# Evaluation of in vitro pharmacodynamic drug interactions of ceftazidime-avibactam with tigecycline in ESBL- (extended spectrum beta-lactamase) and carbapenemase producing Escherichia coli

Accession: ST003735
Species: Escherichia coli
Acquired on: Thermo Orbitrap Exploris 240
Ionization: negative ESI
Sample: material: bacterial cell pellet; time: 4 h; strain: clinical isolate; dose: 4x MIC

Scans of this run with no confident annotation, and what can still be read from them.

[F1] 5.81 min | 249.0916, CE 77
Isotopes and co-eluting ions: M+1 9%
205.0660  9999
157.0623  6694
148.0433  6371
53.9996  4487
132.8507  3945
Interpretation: Tentatively Thr-Met, CSCCC(NC(=O)C(N)C(C)O)C(=O)O or a related isomer (C9H18N2O4S, [M-H]-). Class: Carboxylic acids and derivatives.
Assigned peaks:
53.9996: C2NO-
148.0433: C5H10NO2S-
157.0623: C6H9N2O3- (loss of C3H8OS)
205.0660: C7H13N2O3S- (loss of C2H4O)
Ranked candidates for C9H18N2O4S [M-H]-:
Thr-Met, CSCCC(NC(=O)C(N)C(C)O)C(=O)O: 0.60
not listed: 0.40

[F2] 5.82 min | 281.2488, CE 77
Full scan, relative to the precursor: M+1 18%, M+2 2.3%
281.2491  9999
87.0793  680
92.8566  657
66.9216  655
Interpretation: Composition C18H33O2-; not identified further.

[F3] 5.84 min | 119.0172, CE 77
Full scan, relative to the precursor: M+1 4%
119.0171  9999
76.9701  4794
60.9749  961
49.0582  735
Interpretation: Likely formula C4H8O2S ([M-H]-, ion C4H7O2S-). A better scan would help confirm this.
Assigned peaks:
60.9749: CHOS- (loss of C3H6O)
76.9701: CHO2S- (loss of C3H6)
119.0171: precursor
Ranked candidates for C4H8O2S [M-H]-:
4-sulfanylbutanoic acid, O=C(O)CCCS: 0.23
not listed: 0.77

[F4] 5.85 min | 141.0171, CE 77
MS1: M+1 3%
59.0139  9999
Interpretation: Best ion formula, uncertain: C4H6NaO4-. This ion alone may not settle the call.
Assigned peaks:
59.0139: C2H3O2- (loss of C2H3NaO2)

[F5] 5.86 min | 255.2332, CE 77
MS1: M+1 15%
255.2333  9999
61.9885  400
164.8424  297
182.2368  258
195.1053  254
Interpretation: Composition C16H31O2-; not identified further.

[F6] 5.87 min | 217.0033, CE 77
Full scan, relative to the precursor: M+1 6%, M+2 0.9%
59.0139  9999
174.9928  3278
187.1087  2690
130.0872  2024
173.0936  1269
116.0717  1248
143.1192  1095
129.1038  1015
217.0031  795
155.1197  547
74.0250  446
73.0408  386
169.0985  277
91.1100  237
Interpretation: Neutral losses: C2H2O to 174.9928.

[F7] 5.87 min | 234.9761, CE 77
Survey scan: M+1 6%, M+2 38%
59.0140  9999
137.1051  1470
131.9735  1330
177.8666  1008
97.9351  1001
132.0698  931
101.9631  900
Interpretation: Likely inorganic or metal-containing ion. A better scan would help confirm this.

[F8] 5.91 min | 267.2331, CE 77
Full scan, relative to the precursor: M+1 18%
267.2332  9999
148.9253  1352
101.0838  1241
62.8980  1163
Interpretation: Best ion formula, uncertain: C17H31O2-.

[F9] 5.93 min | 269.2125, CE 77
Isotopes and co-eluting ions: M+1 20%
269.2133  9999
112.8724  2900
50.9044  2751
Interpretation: Best ion formula, uncertain: C16H29O3-. A better scan would help confirm this.

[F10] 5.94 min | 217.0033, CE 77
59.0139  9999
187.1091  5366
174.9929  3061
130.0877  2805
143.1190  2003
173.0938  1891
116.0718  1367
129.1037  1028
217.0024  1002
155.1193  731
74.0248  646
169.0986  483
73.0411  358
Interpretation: Best ion formula, uncertain: C4H9O8S-. This ion alone may not settle the call. The spectrum may be mixed.

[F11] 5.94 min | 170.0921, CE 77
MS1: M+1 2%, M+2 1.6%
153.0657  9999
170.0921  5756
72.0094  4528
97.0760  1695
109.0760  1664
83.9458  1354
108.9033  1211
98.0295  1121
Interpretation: Neutral losses: NH3 to 153.0657.

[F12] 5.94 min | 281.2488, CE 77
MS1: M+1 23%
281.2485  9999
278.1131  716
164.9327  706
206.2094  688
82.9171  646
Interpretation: Composition C18H33O2-; not identified further.

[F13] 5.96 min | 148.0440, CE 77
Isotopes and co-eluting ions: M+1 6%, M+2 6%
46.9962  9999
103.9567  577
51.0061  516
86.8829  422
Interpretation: [M-H]- of C5H11NO2S; best candidate, uncertain: Methionine, CSCCC(N)C(=O)O.
Assigned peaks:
46.9962: CH3S-
Ranked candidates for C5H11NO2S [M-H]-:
Methionine, CSCCC(N)C(=O)O: 0.65
not listed: 0.35

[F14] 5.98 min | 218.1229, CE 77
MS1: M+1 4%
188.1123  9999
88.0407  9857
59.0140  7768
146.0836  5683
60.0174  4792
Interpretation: Composition C9H17N2O4-; not identified further. The selected precursor is its M+1 isotope peak.

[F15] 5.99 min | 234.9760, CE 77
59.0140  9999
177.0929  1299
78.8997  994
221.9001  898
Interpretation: Likely inorganic or metal-containing ion. A better scan would help confirm this.

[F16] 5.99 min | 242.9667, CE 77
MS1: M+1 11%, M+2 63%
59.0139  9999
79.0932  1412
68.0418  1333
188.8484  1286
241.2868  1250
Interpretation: Likely formula C9H9BrO3 ([M-H]-, ion C9H8BrO3-). A better scan would help confirm this.
Assigned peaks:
59.0139: C2H3O2-
Ranked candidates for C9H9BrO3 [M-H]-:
(3-bromo-4-hydroxyphenyl)methyl acetate, CC(=O)OCc1ccc(O)c(Br)c1: 0.15
(3-bromo-2-hydroxyphenyl)methyl acetate, CC(=O)OCc1cccc(Br)c1O: 0.03
not listed: 0.82

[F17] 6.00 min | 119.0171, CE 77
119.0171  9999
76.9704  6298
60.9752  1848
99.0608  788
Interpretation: Composition C4H7O2S-; not identified further. A better scan would help confirm this.
Assigned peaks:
60.9752: CHOS- (loss of C3H6O)
76.9704: CHO2S- (loss of C3H6)
119.0171: precursor

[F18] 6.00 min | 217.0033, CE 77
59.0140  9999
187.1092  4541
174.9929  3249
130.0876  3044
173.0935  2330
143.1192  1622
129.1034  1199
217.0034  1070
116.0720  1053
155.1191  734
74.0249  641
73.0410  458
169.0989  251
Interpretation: Neutral losses: C2H2O to 174.9929. The spectrum may be mixed.

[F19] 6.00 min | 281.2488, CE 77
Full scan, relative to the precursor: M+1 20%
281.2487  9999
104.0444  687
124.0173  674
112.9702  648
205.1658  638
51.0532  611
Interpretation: Composition C18H33O2-; not identified further.

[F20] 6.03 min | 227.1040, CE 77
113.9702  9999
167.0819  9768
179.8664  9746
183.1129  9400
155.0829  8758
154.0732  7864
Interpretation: Best ion formula, uncertain: C10H15N2O4-. A better scan would help confirm this. The spectrum may be mixed.

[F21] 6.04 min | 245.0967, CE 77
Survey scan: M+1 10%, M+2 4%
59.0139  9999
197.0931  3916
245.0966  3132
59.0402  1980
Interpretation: Best ion formula, uncertain: C10H17N2O3S-.
Assigned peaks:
59.0139: C2H3O2-
197.0931: C9H13N2O3- (loss of CH4S)
245.0966: precursor

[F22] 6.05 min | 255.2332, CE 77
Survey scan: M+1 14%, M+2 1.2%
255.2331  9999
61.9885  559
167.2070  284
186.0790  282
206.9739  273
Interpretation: Composition C16H31O2-; not identified further.
